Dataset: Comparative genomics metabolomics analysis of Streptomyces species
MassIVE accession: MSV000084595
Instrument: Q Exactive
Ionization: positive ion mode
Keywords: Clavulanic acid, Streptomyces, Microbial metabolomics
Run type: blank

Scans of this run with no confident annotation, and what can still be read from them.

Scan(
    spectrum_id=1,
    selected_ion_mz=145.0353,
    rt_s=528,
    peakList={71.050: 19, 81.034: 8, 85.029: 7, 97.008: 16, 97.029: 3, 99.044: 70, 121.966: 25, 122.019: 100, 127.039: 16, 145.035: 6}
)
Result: Not annotated.

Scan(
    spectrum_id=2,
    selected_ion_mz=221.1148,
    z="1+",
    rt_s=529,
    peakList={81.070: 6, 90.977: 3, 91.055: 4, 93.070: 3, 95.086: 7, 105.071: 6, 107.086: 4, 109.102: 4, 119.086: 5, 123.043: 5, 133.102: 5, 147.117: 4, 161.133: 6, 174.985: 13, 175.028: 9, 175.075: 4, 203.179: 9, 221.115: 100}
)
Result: Best ion formula, uncertain: C11H18NaO3+. This ion alone may not settle the call.
Peaks: 81.070 C6H9+; 91.055 C7H7+; 93.070 C7H9+; 95.086 C7H11+; 105.071 C8H9+; 107.086 C8H11+; 109.102 C8H13+; 119.086 C9H11+; 123.043 C5H8NaO2+ (loss of C6H10O); 133.102 C10H13+ (loss of CH5NaO3); 147.117 C11H15+ (loss of H3NaO3); 221.115 C11H18NaO3+ (precursor)

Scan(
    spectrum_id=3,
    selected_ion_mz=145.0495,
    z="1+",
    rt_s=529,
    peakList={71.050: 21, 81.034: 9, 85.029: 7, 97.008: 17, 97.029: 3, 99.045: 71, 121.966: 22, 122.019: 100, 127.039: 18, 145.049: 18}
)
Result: Ion formula C6H9O4+; adduct and structure open. This scan alone may not settle the call. Much of the strong signal is not assigned to this ion.
